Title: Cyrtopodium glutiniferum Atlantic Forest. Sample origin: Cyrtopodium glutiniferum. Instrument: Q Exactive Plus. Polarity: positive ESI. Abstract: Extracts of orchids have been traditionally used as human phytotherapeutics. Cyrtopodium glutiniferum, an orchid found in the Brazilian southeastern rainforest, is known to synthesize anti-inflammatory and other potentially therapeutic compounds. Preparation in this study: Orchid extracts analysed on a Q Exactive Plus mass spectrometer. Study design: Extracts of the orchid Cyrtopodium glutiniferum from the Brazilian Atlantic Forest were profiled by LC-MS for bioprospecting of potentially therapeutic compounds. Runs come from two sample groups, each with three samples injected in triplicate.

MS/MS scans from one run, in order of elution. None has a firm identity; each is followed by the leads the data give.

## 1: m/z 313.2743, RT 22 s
mz 313.2742 intens 1000 [C19H37O3+ (precursor)]
mz 177.0547 intens 64
mz 95.0861 intens 135 [C7H11+]
mz 85.1018 intens 142 [C6H13+]
mz 83.0862 intens 63 [C6H11+]
mz 81.0706 intens 109 [C6H9+]
mz 71.0864 intens 270 [C5H11+]
mz 69.0706 intens 70 [C5H9+]
mz 57.0708 intens 290 [C4H9+]
mz 57.0342 intens 134 [C3H5O+]
What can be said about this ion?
Likely the lipid MG 16:0 (C19H38O4, [M+H-H2O]+).

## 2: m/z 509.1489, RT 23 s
mz 509.1493 intens 1000 [C18H30NaO15+ (precursor)]
mz 348.0995 intens 99
mz 347.0959 intens 743 [C12H20NaO10+ (C6H10O5 lost)]
mz 185.0426 intens 123 [C6H10NaO5+]
Best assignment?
Ion C18H30NaO15+, likely [M+Na]+ of C18H30O15; structure open.

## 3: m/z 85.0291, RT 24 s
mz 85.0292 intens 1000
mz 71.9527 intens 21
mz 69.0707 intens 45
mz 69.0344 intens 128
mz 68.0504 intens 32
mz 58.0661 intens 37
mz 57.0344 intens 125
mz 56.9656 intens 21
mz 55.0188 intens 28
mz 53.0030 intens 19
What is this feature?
Ion formula probably C4H5O2+.

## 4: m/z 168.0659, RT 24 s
mz 168.0660 intens 738 [C8H10NO3+ (precursor)]
mz 151.0870 intens 1000
mz 150.0554 intens 204 [C8H8NO2+ (H2O lost)]
mz 133.0766 intens 250
mz 127.0395 intens 256 [C6H7O3+ (C2H3N lost)]
mz 126.0556 intens 750 [C6H8NO2+ (C2H2O lost)]
mz 109.0290 intens 192 [C6H5O2+ (C2H5NO lost)]
mz 108.0450 intens 224 [C6H6NO+ (C2H4O2 lost)]
mz 96.0451 intens 166 [C5H6NO+ (C3H4O2 lost)]
mz 95.0611 intens 199
Annotation?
Ion formula C8H10NO3+; adduct and structure open.

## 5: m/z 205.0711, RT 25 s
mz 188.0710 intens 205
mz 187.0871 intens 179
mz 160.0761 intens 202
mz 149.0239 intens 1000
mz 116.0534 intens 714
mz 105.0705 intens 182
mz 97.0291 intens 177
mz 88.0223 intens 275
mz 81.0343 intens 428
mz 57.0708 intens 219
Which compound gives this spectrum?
Ion C8H13O6+, likely [M+H]+ of C8H12O6; structure open.

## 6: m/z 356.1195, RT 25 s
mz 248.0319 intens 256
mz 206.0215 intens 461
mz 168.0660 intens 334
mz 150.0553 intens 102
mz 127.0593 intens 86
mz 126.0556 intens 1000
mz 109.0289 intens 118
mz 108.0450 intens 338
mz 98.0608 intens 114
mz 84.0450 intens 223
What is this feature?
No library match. No formula scored well. Low-mass fragments fit 150.0553 C8H8NO2+, 126.0556 C6H8NO2+, 109.0289 C6H5O2+, 108.0450 C6H6NO+, 98.0608 C5H8NO+, 84.0450 C4H6NO+. Commonly read as 84.0450 (glutamate or glutamine fragment), though other structures fit.

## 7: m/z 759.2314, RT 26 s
mz 556.1527 intens 203 [C20H30NO17+]
mz 204.0873 intens 1000 [C8H14NO5+]
mz 186.0767 intens 472 [C8H12NO4+]
mz 144.0660 intens 667 [C6H10NO3+]
mz 138.0554 intens 644 [C7H8NO2+]
mz 126.0555 intens 927 [C6H8NO2+]
mz 98.0608 intens 207 [C5H8NO+]
mz 96.0451 intens 212 [C5H6NO+]
mz 84.0452 intens 505 [C4H6NO+]
mz 60.0453 intens 177 [C2H6NO+]
Annotation?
Ion C28H43N2O22+, likely [M+H-H2O]+ of C28H44N2O23; structure open.
Structure candidates, most likely first: beta-GlcpA-(1->3)-GlcpNAc-(1->4)-GlcpA-(1->3)-GlcpNAc, CC(=O)NC1C(O)OC(CO)C(O)C1OC1OC(C(=O)O)C(OC2OC(CO)C(O)C(OC3OC(C(=O)O)C(O)C(O)C3O)C2NC(C)=O)C(O)C1O as [M+H-H2O]+, p=7% | CC(=O)NC1C(O)OC(CO)C(O)C1OC1OC(C(=O)O)C(OC2OC(CO)C(O)C(OC3OC(C(=O)O)=CC(O)C3O)C2NC(C)=O)C(O)C1O as [M+H]+, p=7% | other, p=86%

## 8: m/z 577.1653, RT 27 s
mz 356.0749 intens 484 [C11H19NO10P+]
mz 222.0977 intens 205 [C8H16NO6+]
mz 204.0872 intens 692 [C8H14NO5+]
mz 186.0767 intens 166 [C8H12NO4+]
mz 168.0660 intens 424 [C8H10NO3+]
mz 150.0553 intens 151 [C8H8NO2+]
mz 144.0659 intens 234 [C6H10NO3+]
mz 138.0553 intens 1000 [C7H8NO2+]
mz 126.0555 intens 988 [C6H8NO2+]
mz 84.0451 intens 302 [C4H6NO+]
Which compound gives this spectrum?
Tentatively CC(=O)NC1C(O)OC(CO)C(OC2OC(COP(=O)(O)O)C(O)C(OC(C)C(=O)O)C2NC(C)=O)C1O or a related isomer (C19H33N2O16P, [M+H]+). Likely class: Organooxygen compounds.
Structure candidates for C19H33N2O16P [M+H]+, most likely first: CC(=O)NC1C(O)OC(CO)C(OC2OC(COP(=O)(O)O)C(O)C(OC(C)C(=O)O)C2NC(C)=O)C1O, p=18% | other, p=82%

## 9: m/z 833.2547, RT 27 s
mz 833.2546 intens 1000 [C30H50NaO25+ (precursor)]
mz 719.3755 intens 31
mz 671.2046 intens 118 [C24H40NaO20+ (C6H10O5 lost)]
mz 510.1552 intens 81
mz 509.1491 intens 372 [C18H30NaO15+]
mz 348.0996 intens 91
mz 347.0959 intens 767 [C12H20NaO10+]
mz 185.0432 intens 230 [C6H10NaO5+]
mz 138.0556 intens 84
mz 126.0561 intens 34
Best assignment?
Ion C30H50NaO25+, likely [M+Na]+ of C30H50O25; structure open.

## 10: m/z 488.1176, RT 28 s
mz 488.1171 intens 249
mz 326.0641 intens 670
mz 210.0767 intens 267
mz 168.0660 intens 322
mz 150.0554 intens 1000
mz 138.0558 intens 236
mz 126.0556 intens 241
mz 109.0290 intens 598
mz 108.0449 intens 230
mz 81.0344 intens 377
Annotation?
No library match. Formula candidates: C27H22NO6S+ 0.65; C21H23NNaO11+ 0.28. Assuming C27H22NO6S+: peaks explained: 326.0641 C21H12NOS+, 210.0767 C10H12NO4+, 168.0660 C8H10NO3+, 150.0554 C8H8NO2+, 138.0558 C7H8NO2+, 126.0556 C6H8NO2+, 109.0290 C6H5O2+, 108.0449 C6H6NO+, 81.0344 C5H5O+.

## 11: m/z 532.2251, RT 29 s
mz 532.2261 intens 1000 [C20H38NO15+ (precursor)]
mz 370.1710 intens 93
mz 325.1136 intens 345 [C12H21O10+]
mz 289.0949 intens 98
mz 145.0499 intens 712 [C6H9O4+]
mz 127.0396 intens 774 [C6H7O3+]
mz 109.0291 intens 112 [C6H5O2+]
mz 97.0293 intens 302 [C5H5O2+]
mz 85.0291 intens 826 [C4H5O2+]
mz 69.0341 intens 105 [C4H5O+]
Annotation?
Ion formula probably C20H38NO15+.

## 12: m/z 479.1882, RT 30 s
mz 276.1082 intens 244 [C11H18NO7+]
mz 204.0870 intens 365 [C8H14NO5+]
mz 186.0763 intens 154 [C8H12NO4+]
mz 168.0661 intens 164 [C8H10NO3+]
mz 144.0659 intens 213 [C6H10NO3+]
mz 139.0583 intens 103
mz 138.0553 intens 1000 [C7H8NO2+]
mz 126.0555 intens 329 [C6H8NO2+]
mz 96.0449 intens 96 [C5H6NO+]
mz 84.0452 intens 162 [C4H6NO+]
What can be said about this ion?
[M+H-H2O]+ of C19H32N2O13; probably (NAG)(NAM)-None, CC(=O)NC1C(OC2C(CO)OC(O)C(NC(C)=O)C2OC(C)C(=O)O)OC(CO)C(O)C1O or a near isomer.
Structure candidates, most likely first: (NAG)(NAM)-None, CC(=O)NC1C(OC2C(CO)OC(O)C(NC(C)=O)C2OC(C)C(=O)O)OC(CO)C(O)C1O as [M+H-H2O]+, p=24% | (NAG)(anNAM)-None, CC(=O)NC1C(OC2C3COC(O3)C(NC(C)=O)C2OC(C)C(=O)O)OC(CO)C(O)C1O as [M+H]+, p=7% | beta-MurNAc-(1->4)-GlcpNAc, CC(=O)NC1C(O)OC(CO)C(OC2OC(CO)C(O)C(OC(C)C(=O)O)C2NC(C)=O)C1O as [M+H-H2O]+, p=7% | CC(=O)NC1C(OC(=O)C(C)OC2C(O)C(CO)OC(O)C2NC(C)=O)OC(CO)C(O)C1O as [M+H-H2O]+, p=3% | other, p=59%

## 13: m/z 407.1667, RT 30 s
mz 407.1651 intens 239 [C16H27N2O10+ (precursor)]
mz 246.0978 intens 159 [C10H16NO6+ (C6H11NO4 lost)]
mz 204.0871 intens 491 [C8H14NO5+]
mz 186.0768 intens 141 [C8H12NO4+]
mz 168.0660 intens 212 [C8H10NO3+]
mz 144.0662 intens 159 [C6H10NO3+]
mz 138.0554 intens 1000 [C7H8NO2+]
mz 126.0554 intens 887 [C6H8NO2+]
mz 96.0449 intens 158 [C5H6NO+]
mz 84.0451 intens 377 [C4H6NO+]
Identity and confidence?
[M+H-H2O]+ of C16H28N2O11; best candidate, uncertain: NAGOS-2, CC(=O)NC1C(O)OC(CO)C(OC2OC(CO)C(O)C(O)C2NC(C)=O)C1O.
Structure candidates for C16H28N2O11 [M+H-H2O]+, most likely first: NAGOS-2, CC(=O)NC1C(O)OC(CO)C(OC2OC(CO)C(O)C(O)C2NC(C)=O)C1O, p=68% | GlcpNAc-(1->3)-GalpNAc, CC(=O)NC1C(OC2C(O)C(CO)OC(O)C2NC(C)=O)OC(CO)C(O)C1O, p=7% | CC(=O)NC1C(O)OC(COC2OC(CO)C(O)C(O)C2NC(C)=O)C(O)C1O, p=3% | other, p=22%

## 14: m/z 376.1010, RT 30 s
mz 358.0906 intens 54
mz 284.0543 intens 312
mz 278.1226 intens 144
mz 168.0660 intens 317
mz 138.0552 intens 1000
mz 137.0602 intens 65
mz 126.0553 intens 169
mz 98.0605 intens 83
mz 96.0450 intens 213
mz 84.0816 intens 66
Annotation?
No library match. Formula candidates: C22H18NO3S+ 0.53; C16H19NNaO8+ 0.27; C13H23KNO9+ 0.18. If right, neutral C22H17NO3S, [M+H]+. Assuming C22H18NO3S+: assigned ions: 358.0906 C22H16NO2S+, 284.0543 C19H10NS+, 168.0660 C8H10NO3+, 138.0552 C7H8NO2+, 137.0602 C8H9O2+, 126.0553 C6H8NO2+, 98.0605 C5H8NO+, 96.0450 C5H6NO+.

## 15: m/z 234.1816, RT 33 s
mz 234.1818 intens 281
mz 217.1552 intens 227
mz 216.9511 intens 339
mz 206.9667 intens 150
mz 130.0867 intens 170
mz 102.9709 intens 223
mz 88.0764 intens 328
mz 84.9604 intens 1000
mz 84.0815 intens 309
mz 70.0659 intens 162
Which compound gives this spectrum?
Ion C10H24N3O3+, likely [M+H]+ of C10H23N3O3; structure open. Much of the strong signal is not assigned to this ion.

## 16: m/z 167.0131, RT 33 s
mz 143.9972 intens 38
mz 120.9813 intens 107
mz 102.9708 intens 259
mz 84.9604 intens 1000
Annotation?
Reads as inorganic or metal-containing ion.

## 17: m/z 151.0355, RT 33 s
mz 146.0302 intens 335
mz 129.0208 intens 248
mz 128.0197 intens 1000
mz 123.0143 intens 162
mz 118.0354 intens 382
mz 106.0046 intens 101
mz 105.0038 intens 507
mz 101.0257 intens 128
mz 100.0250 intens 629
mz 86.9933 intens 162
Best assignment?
Probably not a sample metabolite as such: magnesium adduct ion, MgC5H7N2O2+.

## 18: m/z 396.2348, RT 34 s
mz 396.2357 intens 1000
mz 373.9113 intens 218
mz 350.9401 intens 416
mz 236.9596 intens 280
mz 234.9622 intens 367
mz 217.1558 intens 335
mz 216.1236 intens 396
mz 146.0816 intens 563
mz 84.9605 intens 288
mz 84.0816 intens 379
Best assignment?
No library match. No formula scored well. Low-mass fragments fit 146.0816 C6H12NO3+, 84.0816 C5H10N+. Commonly read as 84.0816 (lysine or pipecolate immonium), though other structures fit.

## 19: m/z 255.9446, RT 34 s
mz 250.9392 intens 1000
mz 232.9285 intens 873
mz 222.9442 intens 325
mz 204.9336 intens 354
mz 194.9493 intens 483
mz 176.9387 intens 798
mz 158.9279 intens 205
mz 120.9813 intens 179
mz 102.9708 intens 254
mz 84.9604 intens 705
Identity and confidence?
Reads as inorganic or metal-containing ion.

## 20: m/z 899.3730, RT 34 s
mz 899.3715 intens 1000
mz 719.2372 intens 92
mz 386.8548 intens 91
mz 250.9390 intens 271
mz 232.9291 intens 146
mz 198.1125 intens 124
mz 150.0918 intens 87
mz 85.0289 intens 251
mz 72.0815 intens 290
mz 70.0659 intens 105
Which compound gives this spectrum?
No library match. No formula scored well. Low-mass fragments fit 150.0918 C9H12NO+, 85.0289 C4H5O2+, 72.0815 C4H10N+, 70.0659 C4H8N+. Commonly read as 70.0659 (proline immonium), though other structures fit.

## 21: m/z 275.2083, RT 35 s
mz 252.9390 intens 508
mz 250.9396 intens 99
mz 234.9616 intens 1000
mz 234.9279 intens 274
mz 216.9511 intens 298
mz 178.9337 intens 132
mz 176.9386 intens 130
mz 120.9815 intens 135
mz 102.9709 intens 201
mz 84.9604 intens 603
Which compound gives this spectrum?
Ion formula probably C12H27N4O3+. This ion alone may not settle the call. Much of the strong signal is not assigned to this ion.

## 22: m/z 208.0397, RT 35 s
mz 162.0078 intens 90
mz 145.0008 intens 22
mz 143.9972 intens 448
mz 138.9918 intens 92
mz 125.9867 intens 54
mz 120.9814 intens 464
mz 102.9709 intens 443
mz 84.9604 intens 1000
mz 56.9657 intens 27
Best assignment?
Probably not a sample metabolite as such: calcium adduct ion, CaC7H10N3O2+.

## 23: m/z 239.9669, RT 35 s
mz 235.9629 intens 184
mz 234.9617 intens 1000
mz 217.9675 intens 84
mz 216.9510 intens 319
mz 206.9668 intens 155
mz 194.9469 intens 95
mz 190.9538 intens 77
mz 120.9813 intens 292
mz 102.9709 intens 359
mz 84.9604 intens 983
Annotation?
Reads as inorganic or metal-containing ion.

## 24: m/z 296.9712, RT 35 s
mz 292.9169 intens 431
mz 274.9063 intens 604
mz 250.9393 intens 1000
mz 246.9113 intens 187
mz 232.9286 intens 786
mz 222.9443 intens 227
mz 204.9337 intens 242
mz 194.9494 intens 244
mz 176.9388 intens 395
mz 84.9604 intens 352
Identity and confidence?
Reads as inorganic or metal-containing ion.

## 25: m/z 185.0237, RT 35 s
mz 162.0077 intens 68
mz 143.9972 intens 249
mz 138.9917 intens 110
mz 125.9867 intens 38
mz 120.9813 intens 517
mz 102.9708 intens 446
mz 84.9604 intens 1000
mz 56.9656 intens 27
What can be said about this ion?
Probably not a sample metabolite as such: calcium adduct ion, CaC5H9N2O3+.

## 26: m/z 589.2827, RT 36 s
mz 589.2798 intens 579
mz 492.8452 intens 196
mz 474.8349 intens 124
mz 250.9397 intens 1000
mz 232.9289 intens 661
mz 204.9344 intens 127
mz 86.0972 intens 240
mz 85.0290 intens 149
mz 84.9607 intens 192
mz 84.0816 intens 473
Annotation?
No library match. No formula scored well. Low-mass fragments fit 86.0972 C5H12N+, 85.0290 C4H5O2+, 84.0816 C5H10N+. Commonly read as 86.0972 (leucine or isoleucine immonium), 84.0816 (lysine or pipecolate immonium), though other structures fit.

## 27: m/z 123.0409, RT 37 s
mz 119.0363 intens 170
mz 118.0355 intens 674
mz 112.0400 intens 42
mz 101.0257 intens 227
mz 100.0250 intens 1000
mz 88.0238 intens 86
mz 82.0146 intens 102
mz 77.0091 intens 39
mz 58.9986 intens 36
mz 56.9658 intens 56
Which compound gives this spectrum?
Probably not a sample metabolite as such: magnesium adduct ion, MgC4H7N2O+.

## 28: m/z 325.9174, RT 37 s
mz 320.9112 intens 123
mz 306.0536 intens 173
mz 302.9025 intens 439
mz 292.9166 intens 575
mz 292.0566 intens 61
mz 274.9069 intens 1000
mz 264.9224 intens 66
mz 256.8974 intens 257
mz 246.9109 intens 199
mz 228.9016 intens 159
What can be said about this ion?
Reads as inorganic or metal-containing ion.

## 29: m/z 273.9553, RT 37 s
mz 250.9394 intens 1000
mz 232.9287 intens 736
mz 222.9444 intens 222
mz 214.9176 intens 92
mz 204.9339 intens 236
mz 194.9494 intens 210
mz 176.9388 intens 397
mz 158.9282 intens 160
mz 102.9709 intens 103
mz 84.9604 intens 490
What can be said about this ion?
Reads as inorganic or metal-containing ion.

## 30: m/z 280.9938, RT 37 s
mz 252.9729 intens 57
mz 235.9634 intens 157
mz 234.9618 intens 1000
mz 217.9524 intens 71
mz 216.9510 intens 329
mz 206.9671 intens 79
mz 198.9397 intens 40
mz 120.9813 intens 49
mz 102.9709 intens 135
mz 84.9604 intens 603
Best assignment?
Reads as inorganic or metal-containing ion.
